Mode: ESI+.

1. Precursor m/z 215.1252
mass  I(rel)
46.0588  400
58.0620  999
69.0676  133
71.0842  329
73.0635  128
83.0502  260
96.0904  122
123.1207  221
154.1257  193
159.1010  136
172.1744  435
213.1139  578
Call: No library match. No formula scored well. Losses from the precursor: C6H10O4 to 69.0676. tR 14.8 min.

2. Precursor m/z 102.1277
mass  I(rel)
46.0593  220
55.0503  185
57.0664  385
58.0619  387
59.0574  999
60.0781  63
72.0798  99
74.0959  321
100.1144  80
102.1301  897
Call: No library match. No formula scored well. Losses from the precursor: C2H4 to 74.0959. Low-mass fragments fit 74.0959 C4H12N+, 72.0798 C4H10N+. tR 15.6 min.

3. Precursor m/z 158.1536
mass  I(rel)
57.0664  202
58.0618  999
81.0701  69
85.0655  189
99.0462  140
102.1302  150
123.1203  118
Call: The ion is C9H20NO+. Much of the strong signal is not assigned to this ion. tR 15.6 min.

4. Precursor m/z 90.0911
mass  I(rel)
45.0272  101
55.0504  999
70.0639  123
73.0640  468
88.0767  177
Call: The ion is C4H12NO+. tR 15.7 min.

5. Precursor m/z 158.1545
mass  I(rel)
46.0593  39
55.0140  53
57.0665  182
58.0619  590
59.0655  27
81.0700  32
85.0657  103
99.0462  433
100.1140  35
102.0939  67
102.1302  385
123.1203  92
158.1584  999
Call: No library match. No formula scored well. Losses from the precursor: C4H8 to 102.0939. Low-mass fragments fit 85.0657 C5H9O+. tR 14.9 min.

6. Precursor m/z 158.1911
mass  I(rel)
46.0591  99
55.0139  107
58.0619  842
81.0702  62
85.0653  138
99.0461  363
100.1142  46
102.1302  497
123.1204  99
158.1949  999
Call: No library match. No formula scored well. Losses from the precursor: C4H8 to 102.1302. tR 15.0 min.

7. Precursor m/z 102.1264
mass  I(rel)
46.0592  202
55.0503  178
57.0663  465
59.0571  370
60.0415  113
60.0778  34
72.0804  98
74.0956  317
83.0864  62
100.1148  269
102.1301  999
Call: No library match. No formula scored well. Losses from the precursor: C2H4 to 74.0956. Low-mass fragments fit 74.0956 C4H12N+, 72.0804 C4H10N+. tR 14.9 min.

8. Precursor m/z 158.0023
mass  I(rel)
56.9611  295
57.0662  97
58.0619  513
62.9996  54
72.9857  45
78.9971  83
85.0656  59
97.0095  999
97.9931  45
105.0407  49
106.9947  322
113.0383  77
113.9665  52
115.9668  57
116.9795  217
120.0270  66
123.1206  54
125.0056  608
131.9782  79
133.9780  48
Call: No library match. No formula scored well. tR 15.9 min.

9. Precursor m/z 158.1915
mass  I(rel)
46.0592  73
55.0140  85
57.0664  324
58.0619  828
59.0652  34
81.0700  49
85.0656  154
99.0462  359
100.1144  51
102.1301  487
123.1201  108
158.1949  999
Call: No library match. No formula scored well. Losses from the precursor: C4H8 to 102.1301. tR 14.6 min.

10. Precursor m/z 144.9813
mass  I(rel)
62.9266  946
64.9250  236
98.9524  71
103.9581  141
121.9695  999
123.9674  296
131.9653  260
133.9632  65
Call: Reads as inorganic or metal-containing ion. tR 15.4 min.

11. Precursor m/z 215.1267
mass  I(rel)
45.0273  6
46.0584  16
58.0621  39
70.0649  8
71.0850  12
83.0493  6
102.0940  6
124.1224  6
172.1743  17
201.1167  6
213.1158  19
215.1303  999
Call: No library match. No formula scored well. Low-mass fragments fit 71.0850 C5H11+, 70.0649 C4H8N+. tR 15.3 min.

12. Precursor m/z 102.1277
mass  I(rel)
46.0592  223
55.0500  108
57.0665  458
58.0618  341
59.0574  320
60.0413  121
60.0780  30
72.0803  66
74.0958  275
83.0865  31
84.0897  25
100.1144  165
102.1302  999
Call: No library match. No formula scored well. Losses from the precursor: C2H4 to 74.0958. Low-mass fragments fit 74.0958 C4H12N+, 72.0803 C4H10N+. tR 14.9 min.

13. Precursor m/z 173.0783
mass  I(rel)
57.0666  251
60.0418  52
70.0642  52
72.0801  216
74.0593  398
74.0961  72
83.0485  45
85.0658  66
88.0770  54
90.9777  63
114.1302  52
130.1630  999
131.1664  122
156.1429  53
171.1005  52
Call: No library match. No formula scored well. Low-mass fragments fit 70.0642 C4H8N+. tR 15.5 min.

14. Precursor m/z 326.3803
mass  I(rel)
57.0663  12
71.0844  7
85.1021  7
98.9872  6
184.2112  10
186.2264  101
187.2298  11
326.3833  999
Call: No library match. No formula scored well. Low-mass fragments fit 85.1021 C6H13+, 71.0844 C5H11+. tR 15.2 min.

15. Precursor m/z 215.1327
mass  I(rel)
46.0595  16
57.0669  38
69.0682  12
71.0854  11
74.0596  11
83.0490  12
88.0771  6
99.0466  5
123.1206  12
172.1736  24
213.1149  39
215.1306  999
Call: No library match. No formula scored well. Low-mass fragments fit 71.0854 C5H11+. tR 15.1 min.

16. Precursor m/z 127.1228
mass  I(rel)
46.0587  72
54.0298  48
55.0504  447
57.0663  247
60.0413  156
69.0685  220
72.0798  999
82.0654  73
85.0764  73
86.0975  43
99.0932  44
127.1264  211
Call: Ion formula probably C7H15N2+. This scan alone may not settle the call. tR 15.6 min.

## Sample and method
Source: Taonia atomaria
Acquired on: LCMS-qTOF
Preparation in this study: Algal surface extracted for 5 s in methanol; analysed by LC-qTOF mass spectrometry.
Material: algal surface extract
Extract: methanol, 5 s surface dip
Dataset: Taonia atomaria EMPREINTES project
